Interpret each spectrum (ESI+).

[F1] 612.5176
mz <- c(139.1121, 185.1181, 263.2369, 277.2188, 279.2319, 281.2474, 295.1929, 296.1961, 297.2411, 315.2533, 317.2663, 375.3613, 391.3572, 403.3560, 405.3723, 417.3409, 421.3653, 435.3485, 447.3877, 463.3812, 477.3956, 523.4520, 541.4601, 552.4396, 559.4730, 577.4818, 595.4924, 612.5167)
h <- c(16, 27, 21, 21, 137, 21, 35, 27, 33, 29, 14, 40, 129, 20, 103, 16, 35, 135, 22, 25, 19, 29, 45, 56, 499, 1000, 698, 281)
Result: Likely formula C36H66O6 ([M+NH4]+, ion C36H70NO6+). Estimated probability 0.86. Elutes at 2.3 min.
Peak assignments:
  m/z 612.5167 C36H70NO6+ (precursor)
  m/z 595.4924 C36H67O6+ (NH3 lost)
  m/z 577.4818 C36H65O5+ (H2O + NH3 lost)
  m/z 559.4730 C36H63O4+ (2 H2O + NH3 lost)
  m/z 541.4601 C36H61O3+ (H9NO3 lost)
  m/z 405.3723 C27H49O2+
  m/z 391.3572 C26H47O2+
  m/z 279.2319 C18H31O2+

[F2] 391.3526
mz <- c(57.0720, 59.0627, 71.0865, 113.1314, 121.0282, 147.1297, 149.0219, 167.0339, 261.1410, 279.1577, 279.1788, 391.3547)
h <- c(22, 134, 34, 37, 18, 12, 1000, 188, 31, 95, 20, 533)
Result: Ion formula probably C21H47N2O4+. This ion alone may not settle the call. Elutes at 2.3 min.

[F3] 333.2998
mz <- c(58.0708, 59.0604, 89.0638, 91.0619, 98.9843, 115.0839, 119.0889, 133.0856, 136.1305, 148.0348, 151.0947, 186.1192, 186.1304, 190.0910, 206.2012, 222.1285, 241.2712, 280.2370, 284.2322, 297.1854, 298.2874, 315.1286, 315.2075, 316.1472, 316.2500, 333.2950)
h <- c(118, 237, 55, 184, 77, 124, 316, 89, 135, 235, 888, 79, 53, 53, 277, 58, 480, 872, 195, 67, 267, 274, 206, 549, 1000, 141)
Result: Ion formula probably C19H41O4+. A better scan would help confirm this. Elutes at 2.3 min.

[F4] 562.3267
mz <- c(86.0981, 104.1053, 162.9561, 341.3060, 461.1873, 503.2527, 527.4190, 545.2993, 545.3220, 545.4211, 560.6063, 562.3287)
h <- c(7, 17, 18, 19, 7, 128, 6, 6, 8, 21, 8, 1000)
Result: Tentatively the lipid LPC 18:0 (C26H54NO7P, [M+K]+). Estimated probability 0.61. Elutes at 2.3 min.
Peak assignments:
  m/z 562.3287 C26H54KNO7P+ (precursor)
  m/z 545.2993 C26H51KO7P+ (NH3 lost)
  m/z 503.2527 C23H45KO7P+ (C3H9N lost)
  m/z 341.3060 C21H41O3+
  m/z 162.9561 C2H5KO4P+

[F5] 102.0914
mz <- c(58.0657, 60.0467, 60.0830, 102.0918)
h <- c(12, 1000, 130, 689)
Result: Ion formula probably C5H12NO+. Elutes at 2.4 min.

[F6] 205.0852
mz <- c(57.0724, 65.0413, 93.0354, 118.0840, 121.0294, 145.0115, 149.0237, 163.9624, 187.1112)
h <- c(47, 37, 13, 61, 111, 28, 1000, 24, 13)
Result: Ion formula probably C12H13O3+. A better scan would help confirm this. Estimated probability 0.85. Elutes at 2.4 min.
Peak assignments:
  m/z 149.0237 C8H5O3+ (C4H8 lost)

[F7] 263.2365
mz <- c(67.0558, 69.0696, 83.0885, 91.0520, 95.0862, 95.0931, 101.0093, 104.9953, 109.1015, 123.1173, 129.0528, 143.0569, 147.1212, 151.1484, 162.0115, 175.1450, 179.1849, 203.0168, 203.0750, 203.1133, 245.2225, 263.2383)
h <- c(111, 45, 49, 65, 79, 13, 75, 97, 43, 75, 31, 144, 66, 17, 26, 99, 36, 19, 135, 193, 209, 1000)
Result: Ion formula probably C18H31O+. A better scan would help confirm this. Elutes at 2.4 min.

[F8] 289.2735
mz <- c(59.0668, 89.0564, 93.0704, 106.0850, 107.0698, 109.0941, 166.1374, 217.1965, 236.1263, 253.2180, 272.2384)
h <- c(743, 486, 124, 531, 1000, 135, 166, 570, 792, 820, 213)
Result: By mass alone: 107.0698 C4H11O3+. Elutes at 2.4 min.

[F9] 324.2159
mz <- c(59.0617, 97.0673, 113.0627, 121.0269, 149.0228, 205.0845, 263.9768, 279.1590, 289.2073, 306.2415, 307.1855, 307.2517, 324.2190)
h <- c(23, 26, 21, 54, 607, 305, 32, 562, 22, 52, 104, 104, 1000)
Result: Candidate ion formulas, none certain: C18H30NO4+ (39% of fragment height). Elutes at 2.4 min.

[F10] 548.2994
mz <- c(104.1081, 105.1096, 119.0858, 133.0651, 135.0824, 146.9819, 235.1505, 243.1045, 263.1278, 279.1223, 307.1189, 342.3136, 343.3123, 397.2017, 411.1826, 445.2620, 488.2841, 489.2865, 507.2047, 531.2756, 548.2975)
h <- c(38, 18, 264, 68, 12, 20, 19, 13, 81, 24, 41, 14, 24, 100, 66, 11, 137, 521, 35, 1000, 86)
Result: By mass alone: 119.0858 C9H11+. Candidate ion formulas, none certain: C28H47NNaO6S+ (83% of fragment height). Elutes at 2.4 min.

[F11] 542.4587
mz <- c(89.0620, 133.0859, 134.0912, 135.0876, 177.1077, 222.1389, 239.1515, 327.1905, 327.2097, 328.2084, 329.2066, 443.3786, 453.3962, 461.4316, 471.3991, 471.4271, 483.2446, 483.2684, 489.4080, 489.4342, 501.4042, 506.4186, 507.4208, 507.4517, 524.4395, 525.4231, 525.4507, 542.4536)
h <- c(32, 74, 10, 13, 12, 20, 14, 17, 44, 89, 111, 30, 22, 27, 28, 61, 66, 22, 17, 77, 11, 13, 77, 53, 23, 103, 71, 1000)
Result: Neutral losses: H2O + NH3 to 507.4208. By mass alone: 133.0859 C6H13O3+. Elutes at 2.5 min.

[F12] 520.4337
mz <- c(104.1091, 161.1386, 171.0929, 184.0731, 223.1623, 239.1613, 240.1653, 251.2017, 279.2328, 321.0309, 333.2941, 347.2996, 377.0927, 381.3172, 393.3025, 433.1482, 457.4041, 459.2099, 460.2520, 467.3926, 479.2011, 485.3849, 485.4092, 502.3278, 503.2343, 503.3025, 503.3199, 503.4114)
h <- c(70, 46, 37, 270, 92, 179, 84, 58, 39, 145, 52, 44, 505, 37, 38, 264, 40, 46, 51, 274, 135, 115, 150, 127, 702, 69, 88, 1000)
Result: Ion formula probably C32H58NO4+. Elutes at 2.6 min.

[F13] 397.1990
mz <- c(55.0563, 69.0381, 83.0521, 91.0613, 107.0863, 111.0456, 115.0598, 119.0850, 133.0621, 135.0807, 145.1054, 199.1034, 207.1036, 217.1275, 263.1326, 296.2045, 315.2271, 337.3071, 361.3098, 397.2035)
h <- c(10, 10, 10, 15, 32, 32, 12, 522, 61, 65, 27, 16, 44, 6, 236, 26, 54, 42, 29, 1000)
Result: By mass alone: 135.0807 C9H11O+, 119.0850 C9H11+. Elutes at 2.7 min.

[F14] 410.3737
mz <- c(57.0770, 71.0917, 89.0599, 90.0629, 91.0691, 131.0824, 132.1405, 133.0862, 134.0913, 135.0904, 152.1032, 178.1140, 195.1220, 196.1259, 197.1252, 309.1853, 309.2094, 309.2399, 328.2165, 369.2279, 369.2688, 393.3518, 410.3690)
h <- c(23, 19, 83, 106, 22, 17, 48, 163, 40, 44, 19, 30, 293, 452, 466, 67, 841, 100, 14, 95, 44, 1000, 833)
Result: By mass alone: 133.0862 C6H13O3+, 89.0599 C4H9O2+. Elutes at 2.7 min.

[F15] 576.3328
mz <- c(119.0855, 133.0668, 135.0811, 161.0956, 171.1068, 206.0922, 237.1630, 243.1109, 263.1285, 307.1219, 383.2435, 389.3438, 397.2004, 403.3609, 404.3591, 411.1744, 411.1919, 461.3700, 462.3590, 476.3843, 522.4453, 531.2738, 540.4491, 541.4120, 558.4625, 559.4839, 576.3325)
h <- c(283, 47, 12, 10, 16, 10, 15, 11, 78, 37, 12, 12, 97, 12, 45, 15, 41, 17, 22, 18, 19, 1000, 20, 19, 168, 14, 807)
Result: Neutral losses: C2H7N to 531.2738. By mass alone: 119.0855 C9H11+. Elutes at 2.7 min.

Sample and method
Sample metadata: run type: pooled QC; method: positive mode QTOF
Title: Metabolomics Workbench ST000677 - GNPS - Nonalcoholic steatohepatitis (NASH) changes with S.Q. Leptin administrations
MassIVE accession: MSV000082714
